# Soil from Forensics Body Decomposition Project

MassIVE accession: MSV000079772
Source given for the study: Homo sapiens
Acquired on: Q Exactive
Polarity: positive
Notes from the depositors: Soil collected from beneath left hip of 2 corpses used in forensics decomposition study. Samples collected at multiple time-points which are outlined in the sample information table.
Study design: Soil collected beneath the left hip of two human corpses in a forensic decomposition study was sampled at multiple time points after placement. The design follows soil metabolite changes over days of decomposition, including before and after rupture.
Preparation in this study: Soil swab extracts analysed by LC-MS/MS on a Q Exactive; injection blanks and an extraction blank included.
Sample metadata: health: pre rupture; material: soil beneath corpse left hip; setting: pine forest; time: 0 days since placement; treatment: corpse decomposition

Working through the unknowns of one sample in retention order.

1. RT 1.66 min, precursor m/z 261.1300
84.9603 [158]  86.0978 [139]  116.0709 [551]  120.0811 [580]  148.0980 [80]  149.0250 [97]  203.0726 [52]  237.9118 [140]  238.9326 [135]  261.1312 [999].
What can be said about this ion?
No confident match or formula.

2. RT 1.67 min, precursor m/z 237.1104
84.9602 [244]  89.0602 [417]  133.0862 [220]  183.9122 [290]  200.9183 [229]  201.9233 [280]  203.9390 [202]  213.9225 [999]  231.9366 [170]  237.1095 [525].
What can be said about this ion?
Tentative composition C11H18NaO4+. Another ion of the same compound would help confirm this. Much of the strong signal is not assigned to this ion.

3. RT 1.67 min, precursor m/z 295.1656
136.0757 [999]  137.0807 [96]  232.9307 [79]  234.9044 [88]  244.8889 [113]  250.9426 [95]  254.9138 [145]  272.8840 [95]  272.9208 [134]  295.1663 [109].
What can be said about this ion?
[M+H]+ of C15H22N2O4; a weak lead is H-Tyr-Ile-OH, CCC(C)C(NC(=O)C(N)Cc1ccc(O)cc1)C(=O)O or something close to it. Class: Carboxylic acids and derivatives.
Peak assignments: 295.1663 C15H23N2O4+ precursor; 136.0757 C8H10NO+

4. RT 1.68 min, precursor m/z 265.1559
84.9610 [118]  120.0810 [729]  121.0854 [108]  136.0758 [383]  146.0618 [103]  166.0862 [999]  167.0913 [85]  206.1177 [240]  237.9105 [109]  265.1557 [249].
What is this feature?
Likely formula C14H20N2O3 ([M+H]+, ion C14H21N2O3+).
Peak assignments: 265.1557 C14H21N2O3+ precursor; 206.1177 C12H16NO2+ (loss of C2H5NO); 166.0862 C9H12NO2+ (loss of C5H9NO); 136.0758 C8H10NO+; 120.0810 C8H10N+

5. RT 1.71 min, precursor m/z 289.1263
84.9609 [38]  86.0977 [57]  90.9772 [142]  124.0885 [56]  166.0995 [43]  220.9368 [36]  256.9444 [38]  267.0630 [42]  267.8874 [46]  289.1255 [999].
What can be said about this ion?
Fragments with one fitting formula: 86.0977 C5H12N+. Commonly read as 86.0977 (leucine or isoleucine immonium), though other structures fit.

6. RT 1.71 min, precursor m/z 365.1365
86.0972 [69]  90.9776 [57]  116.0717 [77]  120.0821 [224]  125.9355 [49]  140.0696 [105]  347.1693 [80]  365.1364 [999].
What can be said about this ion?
Fragments with one fitting formula: 120.0821 C8H10N+, 116.0717 C5H10NO2+, 86.0972 C5H12N+. Commonly read as 120.0821 (phenylalanine immonium), 86.0972 (leucine or isoleucine immonium), though other structures fit.

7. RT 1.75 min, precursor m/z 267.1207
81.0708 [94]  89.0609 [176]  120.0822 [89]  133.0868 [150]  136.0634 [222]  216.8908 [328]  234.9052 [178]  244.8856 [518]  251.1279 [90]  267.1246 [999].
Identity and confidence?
Fragments with one fitting formula: 89.0609 C4H9O2+, 81.0708 C6H9+. Commonly read as 89.0609 (polyethylene glycol unit), though other structures fit.

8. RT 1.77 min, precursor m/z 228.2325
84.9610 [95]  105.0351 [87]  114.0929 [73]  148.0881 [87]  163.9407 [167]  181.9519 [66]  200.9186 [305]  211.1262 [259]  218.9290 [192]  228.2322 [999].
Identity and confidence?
Tentative composition C14H30NO+. This spectrum alone may not be enough to confirm it.
